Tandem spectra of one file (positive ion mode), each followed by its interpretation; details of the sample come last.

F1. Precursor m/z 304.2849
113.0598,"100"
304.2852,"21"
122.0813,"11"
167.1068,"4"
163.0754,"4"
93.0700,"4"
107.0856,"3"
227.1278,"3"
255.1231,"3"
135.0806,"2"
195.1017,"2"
Tentative composition C17H38NO3+. It comes off at 526 s.
Peaks: m/z 304.2852 precursor; m/z 122.0813 C4H12NO3+; m/z 113.0598 C6H9O2+
Possible structures for C17H37NO3 [M+H]+ (probability): 0.44 N,N-bis(2-hydroxyethyl)tridecan-1-amine oxide, CCCCCCCCCCCCC[N+]([O-])(CCO)CCO; 0.56 not listed

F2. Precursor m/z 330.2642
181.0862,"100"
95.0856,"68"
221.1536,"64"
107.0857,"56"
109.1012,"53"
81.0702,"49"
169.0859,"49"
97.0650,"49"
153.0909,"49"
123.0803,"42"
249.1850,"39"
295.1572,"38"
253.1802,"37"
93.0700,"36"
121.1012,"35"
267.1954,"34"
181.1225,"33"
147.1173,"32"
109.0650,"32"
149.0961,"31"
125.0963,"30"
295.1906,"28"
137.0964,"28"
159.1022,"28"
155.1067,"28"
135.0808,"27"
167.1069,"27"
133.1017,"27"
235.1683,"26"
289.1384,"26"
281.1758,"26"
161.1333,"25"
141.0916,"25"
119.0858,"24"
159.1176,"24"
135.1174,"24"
Likely formula C18H32O4 ([M+NH4]+, ion C18H36NO4+). It comes off at 528 s.
Peaks: m/z 267.1954 C16H27O3+ (C2H9NO lost); m/z 253.1802 C15H25O3+ (C3H11NO lost); m/z 249.1850 C16H25O2+ (C2H11NO2 lost); m/z 181.1225 C11H17O2+; m/z 181.0862 C10H13O3+; m/z 169.0859 C9H13O3+; m/z 167.1069 C10H15O2+; m/z 161.1333 C12H17+; m/z 159.1176 C12H15+; m/z 159.1022 C8H15O3+; m/z 155.1067 C9H15O2+; m/z 153.0909 C9H13O2+; m/z 149.0961 C10H13O+; m/z 147.1173 C11H15+; m/z 141.0916 C8H13O2+; m/z 137.0964 C9H13O+; m/z 135.1174 C10H15+; m/z 135.0808 C9H11O+; m/z 133.1017 C10H13+; m/z 125.0963 C8H13O+; m/z 123.0803 C8H11O+; m/z 121.1012 C9H13+; m/z 119.0858 C9H11+; m/z 109.1012 C8H13+; m/z 109.0650 C7H9O+; m/z 107.0857 C8H11+; m/z 97.0650 C6H9O+; m/z 95.0856 C7H11+; m/z 93.0700 C7H9+; m/z 81.0702 C6H9+

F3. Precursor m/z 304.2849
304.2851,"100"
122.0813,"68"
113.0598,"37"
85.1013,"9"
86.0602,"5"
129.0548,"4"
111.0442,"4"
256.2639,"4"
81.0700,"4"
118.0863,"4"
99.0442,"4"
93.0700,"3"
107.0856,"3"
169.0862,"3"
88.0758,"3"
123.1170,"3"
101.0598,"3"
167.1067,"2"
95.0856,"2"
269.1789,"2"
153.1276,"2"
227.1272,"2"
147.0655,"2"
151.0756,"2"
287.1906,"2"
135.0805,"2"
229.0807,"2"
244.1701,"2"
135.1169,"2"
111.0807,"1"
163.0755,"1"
Tentative composition C17H38NO3+. It comes off at 532 s.
Peaks: m/z 304.2851 precursor; m/z 256.2639 C16H34NO+ (CH4O2 lost); m/z 122.0813 C4H12NO3+; m/z 118.0863 C5H12NO2+; m/z 113.0598 C6H9O2+; m/z 107.0856 C8H11+; m/z 99.0442 C5H7O2+; m/z 93.0700 C7H9+; m/z 86.0602 C4H8NO+; m/z 85.1013 C6H13+; m/z 81.0700 C6H9+
Possible structures for C17H37NO3 [M+H]+ (probability): 0.44 N,N-bis(2-hydroxyethyl)tridecan-1-amine oxide, CCCCCCCCCCCCC[N+]([O-])(CCO)CCO; 0.56 not listed

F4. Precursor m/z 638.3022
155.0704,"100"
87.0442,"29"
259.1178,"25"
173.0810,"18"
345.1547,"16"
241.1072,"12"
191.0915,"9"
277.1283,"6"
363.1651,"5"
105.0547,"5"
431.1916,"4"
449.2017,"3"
Likely CC(O)CC(=O)OC(C)CC(=O)OC(C)CC(=O)OC(C)CC(=O)OC(C)CC(=O)OC(C)CC(=O)OC(C)CC(=O)O (C28H44O15, [M+NH4]+). Class: Carboxylic acids and derivatives. It comes off at 536 s.
Peaks: m/z 363.1651 C16H27O9+; m/z 345.1547 C16H25O8+; m/z 277.1283 C12H21O7+; m/z 259.1178 C12H19O6+; m/z 241.1072 C12H17O5+; m/z 191.0915 C8H15O5+; m/z 173.0810 C8H13O4+; m/z 155.0704 C8H11O3+; m/z 105.0547 C4H9O3+; m/z 87.0442 C4H7O2+
Possible structures for C28H44O15 [M+NH4]+ (probability): 0.75 CC(O)CC(=O)OC(C)CC(=O)OC(C)CC(=O)OC(C)CC(=O)OC(C)CC(=O)OC(C)CC(=O)OC(C)CC(=O)O; 0.25 not listed

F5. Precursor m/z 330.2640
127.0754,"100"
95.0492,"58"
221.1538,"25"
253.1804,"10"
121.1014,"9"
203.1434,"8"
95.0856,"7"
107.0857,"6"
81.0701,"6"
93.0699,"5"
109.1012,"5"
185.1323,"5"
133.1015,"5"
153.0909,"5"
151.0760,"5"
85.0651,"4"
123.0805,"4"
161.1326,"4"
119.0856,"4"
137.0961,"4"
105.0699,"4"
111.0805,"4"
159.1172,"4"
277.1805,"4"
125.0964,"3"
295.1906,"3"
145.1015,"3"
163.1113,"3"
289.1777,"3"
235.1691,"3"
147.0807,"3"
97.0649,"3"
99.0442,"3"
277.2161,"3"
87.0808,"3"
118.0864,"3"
Likely formula C18H32O4 ([M+NH4]+, ion C18H36NO4+). It comes off at 546 s.
Peaks: m/z 253.1804 C15H25O3+ (C3H11NO lost); m/z 161.1326 C12H17+; m/z 153.0909 C9H13O2+; m/z 151.0760 C9H11O2+; m/z 133.1015 C10H13+; m/z 127.0754 C7H11O2+; m/z 123.0805 C8H11O+; m/z 121.1014 C9H13+; m/z 119.0856 C9H11+; m/z 109.1012 C8H13+; m/z 107.0857 C8H11+; m/z 95.0856 C7H11+; m/z 95.0492 C6H7O+; m/z 93.0699 C7H9+; m/z 85.0651 C5H9O+; m/z 81.0701 C6H9+

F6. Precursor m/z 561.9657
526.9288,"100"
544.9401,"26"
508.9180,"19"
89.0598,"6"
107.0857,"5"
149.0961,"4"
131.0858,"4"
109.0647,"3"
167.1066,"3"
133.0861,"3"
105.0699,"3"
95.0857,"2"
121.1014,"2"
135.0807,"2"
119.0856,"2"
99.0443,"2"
Likely inorganic or metal-containing ion. It comes off at 556 s.

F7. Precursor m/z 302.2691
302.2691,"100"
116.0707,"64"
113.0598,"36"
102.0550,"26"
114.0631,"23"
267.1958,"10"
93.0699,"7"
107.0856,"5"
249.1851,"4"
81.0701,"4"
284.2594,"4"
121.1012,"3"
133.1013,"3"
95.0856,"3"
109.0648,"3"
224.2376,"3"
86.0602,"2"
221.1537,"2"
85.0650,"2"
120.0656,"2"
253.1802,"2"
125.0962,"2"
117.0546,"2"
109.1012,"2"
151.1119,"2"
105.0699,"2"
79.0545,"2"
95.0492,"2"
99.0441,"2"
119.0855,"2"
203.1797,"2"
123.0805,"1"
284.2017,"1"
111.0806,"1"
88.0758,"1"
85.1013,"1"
Likely CCCCCCCCCCCCCNC(C(=O)O)C(C)O or a close isomer (C17H35NO3, [M+H]+). It comes off at 557 s.
Peaks: m/z 302.2691 precursor; m/z 284.2594 C17H34NO2+ (H2O lost); m/z 133.1013 C10H13+; m/z 121.1012 C9H13+; m/z 116.0707 C5H10NO2+; m/z 113.0598 C6H9O2+; m/z 109.0648 C7H9O+; m/z 107.0856 C8H11+; m/z 102.0550 C4H8NO2+; m/z 95.0856 C7H11+; m/z 93.0699 C7H9+; m/z 81.0701 C6H9+

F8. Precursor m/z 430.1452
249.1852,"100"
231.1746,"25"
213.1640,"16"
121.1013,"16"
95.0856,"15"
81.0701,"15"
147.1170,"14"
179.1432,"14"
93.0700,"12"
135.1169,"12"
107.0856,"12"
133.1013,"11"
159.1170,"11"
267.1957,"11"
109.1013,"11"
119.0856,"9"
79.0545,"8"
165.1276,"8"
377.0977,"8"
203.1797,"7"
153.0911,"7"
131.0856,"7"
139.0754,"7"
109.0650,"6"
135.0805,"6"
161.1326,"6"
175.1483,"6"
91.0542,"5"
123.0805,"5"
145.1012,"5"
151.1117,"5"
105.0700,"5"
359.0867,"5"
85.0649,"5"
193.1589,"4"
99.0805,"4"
Small ions: 165.1276 C11H17O+, 161.1326 C12H17+, 159.1170 C12H15+, 153.0911 C9H13O2+, 151.1117 C10H15O+, 147.1170 C11H15+, 145.1012 C11H13+, 139.0754 C8H11O2+, 135.1169 C10H15+, 135.0805 C9H11O+, 133.1013 C10H13+, 131.0856 C10H11+, 123.0805 C8H11O+, 121.1013 C9H13+, 119.0856 C9H11+, 109.1013 C8H13+, 109.0650 C7H9O+, 107.0856 C8H11+, 95.0856 C7H11+, 93.0700 C7H9+, 91.0542 C7H7+, 81.0701 C6H9+, 79.0545 C6H7+. Ranked ion formulas (unconfirmed): C20H29ClNO5S+ (100% of fragment height). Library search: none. It comes off at 557 s.

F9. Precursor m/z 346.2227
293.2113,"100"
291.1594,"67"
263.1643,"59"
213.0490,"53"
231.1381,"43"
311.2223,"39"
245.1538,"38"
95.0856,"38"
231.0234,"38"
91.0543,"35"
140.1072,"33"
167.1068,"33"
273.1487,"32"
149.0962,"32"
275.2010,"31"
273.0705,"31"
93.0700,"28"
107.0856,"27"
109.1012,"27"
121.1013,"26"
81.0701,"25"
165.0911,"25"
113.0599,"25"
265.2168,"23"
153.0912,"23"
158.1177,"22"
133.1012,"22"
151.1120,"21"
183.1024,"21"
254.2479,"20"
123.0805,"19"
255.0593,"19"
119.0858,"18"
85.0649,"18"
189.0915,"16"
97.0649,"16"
Ion formula C17H32NO6+; adduct and structure open. This scan alone may not settle the call. It comes off at 558 s.
Peaks: m/z 263.1643 C16H23O3+ (CH9NO3 lost); m/z 245.1538 C16H21O2+; m/z 231.1381 C15H19O2+; m/z 189.0915 C12H13O2+; m/z 183.1024 C10H15O3+; m/z 167.1068 C10H15O2+; m/z 165.0911 C10H13O2+; m/z 158.1177 C8H16NO2+; m/z 153.0912 C9H13O2+; m/z 151.1120 C10H15O+; m/z 149.0962 C10H13O+; m/z 133.1012 C10H13+; m/z 123.0805 C8H11O+; m/z 121.1013 C9H13+; m/z 119.0858 C9H11+; m/z 113.0599 C6H9O2+; m/z 109.1012 C8H13+; m/z 107.0856 C8H11+; m/z 97.0649 C6H9O+; m/z 95.0856 C7H11+; m/z 93.0700 C7H9+; m/z 91.0543 C7H7+; m/z 85.0649 C5H9O+; m/z 81.0701 C6H9+

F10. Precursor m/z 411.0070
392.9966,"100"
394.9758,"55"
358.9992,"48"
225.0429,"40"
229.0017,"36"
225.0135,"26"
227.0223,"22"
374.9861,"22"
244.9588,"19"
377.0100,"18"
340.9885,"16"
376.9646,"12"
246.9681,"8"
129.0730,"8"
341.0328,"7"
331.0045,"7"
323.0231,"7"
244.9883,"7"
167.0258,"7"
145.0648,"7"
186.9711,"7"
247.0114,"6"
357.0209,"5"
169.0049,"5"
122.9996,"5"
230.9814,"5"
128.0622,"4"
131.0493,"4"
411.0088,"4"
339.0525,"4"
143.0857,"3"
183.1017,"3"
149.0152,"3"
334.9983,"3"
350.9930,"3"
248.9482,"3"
Precursor loses H2O to 392.9966, 2 H2O to 374.9861. No confident formula. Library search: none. It comes off at 561 s.

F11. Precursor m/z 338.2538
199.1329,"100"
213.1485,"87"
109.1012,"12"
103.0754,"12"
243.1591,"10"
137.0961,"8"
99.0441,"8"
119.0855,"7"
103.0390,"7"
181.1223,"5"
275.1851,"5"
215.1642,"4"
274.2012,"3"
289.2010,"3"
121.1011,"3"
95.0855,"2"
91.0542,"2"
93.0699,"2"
Likely formula C16H32O6 ([M+NH4]+, ion C16H36NO6+). Some main peaks are unassigned, so the spectrum may be mixed. It comes off at 562 s.

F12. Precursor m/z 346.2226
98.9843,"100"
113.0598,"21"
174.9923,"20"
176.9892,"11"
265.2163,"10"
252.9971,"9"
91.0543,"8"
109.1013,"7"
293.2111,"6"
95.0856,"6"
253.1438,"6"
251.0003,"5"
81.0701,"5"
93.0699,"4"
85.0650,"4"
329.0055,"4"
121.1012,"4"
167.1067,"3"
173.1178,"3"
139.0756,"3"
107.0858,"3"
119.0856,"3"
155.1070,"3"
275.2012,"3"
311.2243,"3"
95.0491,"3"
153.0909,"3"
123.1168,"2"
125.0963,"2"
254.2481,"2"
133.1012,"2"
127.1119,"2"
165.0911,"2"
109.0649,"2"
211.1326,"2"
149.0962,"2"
Ion formula C17H32NO6+; adduct and structure open. This scan alone may not settle the call. Some main peaks are unassigned, so the spectrum may be mixed. It comes off at 564 s.

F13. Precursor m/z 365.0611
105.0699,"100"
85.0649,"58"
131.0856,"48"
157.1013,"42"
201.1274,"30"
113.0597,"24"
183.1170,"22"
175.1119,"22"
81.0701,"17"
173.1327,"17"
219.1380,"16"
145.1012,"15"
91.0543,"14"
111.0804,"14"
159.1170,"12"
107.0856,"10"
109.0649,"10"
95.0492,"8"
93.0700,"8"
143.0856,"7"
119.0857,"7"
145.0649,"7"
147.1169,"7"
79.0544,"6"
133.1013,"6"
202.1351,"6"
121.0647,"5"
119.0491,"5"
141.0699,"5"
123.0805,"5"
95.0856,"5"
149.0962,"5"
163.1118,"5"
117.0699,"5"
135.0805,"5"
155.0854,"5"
Small ions: 159.1170 C12H15+, 157.1013 C12H13+, 149.0962 C10H13O+, 147.1169 C11H15+, 145.1012 C11H13+, 143.0856 C11H11+, 141.0699 C11H9+, 133.1013 C10H13+, 131.0856 C10H11+, 123.0805 C8H11O+, 121.0647 C8H9O+, 119.0857 C9H11+, 113.0597 C6H9O2+, 111.0804 C7H11O+, 109.0649 C7H9O+, 107.0856 C8H11+, 105.0699 C8H9+, 95.0856 C7H11+, 95.0492 C6H7O+, 93.0700 C7H9+, 91.0543 C7H7+, 85.0649 C5H9O+, 81.0701 C6H9+, 79.0544 C6H7+. No confident formula. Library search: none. It comes off at 575 s.

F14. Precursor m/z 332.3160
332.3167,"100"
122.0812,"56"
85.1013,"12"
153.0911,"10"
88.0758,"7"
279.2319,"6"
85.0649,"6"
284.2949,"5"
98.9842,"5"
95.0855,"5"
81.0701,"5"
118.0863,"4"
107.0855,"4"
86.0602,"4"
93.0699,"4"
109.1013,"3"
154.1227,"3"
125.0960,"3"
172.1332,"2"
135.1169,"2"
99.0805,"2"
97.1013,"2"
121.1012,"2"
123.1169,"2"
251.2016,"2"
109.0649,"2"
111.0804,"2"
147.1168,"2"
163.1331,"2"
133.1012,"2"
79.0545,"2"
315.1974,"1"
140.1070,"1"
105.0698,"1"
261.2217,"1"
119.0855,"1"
Tentative composition C19H42NO3+. It comes off at 575 s.
Peaks: m/z 332.3167 precursor; m/z 284.2949 C18H38NO+ (CH4O2 lost); m/z 172.1332 C9H18NO2+; m/z 154.1227 C9H16NO+; m/z 125.0960 C8H13O+; m/z 122.0812 C4H12NO3+; m/z 118.0863 C5H12NO2+; m/z 109.1013 C8H13+; m/z 107.0855 C8H11+; m/z 95.0855 C7H11+; m/z 93.0699 C7H9+; m/z 88.0758 C4H10NO+; m/z 86.0602 C4H8NO+; m/z 85.1013 C6H13+; m/z 85.0649 C5H9O+; m/z 81.0701 C6H9+

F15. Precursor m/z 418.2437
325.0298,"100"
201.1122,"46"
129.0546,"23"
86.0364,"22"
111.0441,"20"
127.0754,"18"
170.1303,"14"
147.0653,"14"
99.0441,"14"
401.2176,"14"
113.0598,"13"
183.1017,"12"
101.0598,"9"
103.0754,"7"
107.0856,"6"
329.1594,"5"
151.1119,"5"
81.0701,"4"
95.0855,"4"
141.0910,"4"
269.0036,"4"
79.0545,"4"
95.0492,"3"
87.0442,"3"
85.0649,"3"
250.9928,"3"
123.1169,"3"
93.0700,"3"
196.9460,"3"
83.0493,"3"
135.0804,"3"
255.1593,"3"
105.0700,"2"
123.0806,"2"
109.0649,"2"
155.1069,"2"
Ion formula C20H36NO8+; adduct and structure open. It comes off at 580 s.
Peaks: m/z 401.2176 C20H33O8+ (NH3 lost); m/z 329.1594 C16H25O7+ (C4H11NO lost); m/z 201.1122 C10H17O4+; m/z 183.1017 C10H15O3+; m/z 151.1119 C10H15O+; m/z 147.0653 C6H11O4+; m/z 129.0546 C6H9O3+; m/z 127.0754 C7H11O2+; m/z 113.0598 C6H9O2+; m/z 111.0441 C6H7O2+; m/z 107.0856 C8H11+; m/z 103.0754 C5H11O2+; m/z 101.0598 C5H9O2+; m/z 99.0441 C5H7O2+; m/z 81.0701 C6H9+

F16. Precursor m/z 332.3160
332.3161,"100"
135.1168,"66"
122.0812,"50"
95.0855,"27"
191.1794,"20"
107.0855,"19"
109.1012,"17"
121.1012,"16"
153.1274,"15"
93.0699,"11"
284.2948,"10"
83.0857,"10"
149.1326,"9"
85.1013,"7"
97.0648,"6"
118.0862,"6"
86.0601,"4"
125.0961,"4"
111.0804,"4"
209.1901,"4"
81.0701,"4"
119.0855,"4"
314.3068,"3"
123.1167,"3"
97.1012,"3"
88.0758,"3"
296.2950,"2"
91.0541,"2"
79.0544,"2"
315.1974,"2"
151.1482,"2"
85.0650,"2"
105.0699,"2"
Tentative composition C19H42NO3+. This scan alone may not settle the call. It comes off at 583 s.
Peaks: m/z 332.3161 precursor; m/z 284.2948 C18H38NO+ (CH4O2 lost); m/z 153.1274 C10H17O+; m/z 149.1326 C11H17+; m/z 135.1168 C10H15+; m/z 125.0961 C8H13O+; m/z 123.1167 C9H15+; m/z 122.0812 C4H12NO3+; m/z 121.1012 C9H13+; m/z 119.0855 C9H11+; m/z 118.0862 C5H12NO2+; m/z 111.0804 C7H11O+; m/z 109.1012 C8H13+; m/z 107.0855 C8H11+; m/z 97.1012 C7H13+; m/z 97.0648 C6H9O+; m/z 95.0855 C7H11+; m/z 93.0699 C7H9+; m/z 86.0601 C4H8NO+; m/z 85.1013 C6H13+; m/z 83.0857 C6H11+; m/z 81.0701 C6H9+

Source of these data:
Source given for the study: environmental samples
MS platform: Q Exactive
Study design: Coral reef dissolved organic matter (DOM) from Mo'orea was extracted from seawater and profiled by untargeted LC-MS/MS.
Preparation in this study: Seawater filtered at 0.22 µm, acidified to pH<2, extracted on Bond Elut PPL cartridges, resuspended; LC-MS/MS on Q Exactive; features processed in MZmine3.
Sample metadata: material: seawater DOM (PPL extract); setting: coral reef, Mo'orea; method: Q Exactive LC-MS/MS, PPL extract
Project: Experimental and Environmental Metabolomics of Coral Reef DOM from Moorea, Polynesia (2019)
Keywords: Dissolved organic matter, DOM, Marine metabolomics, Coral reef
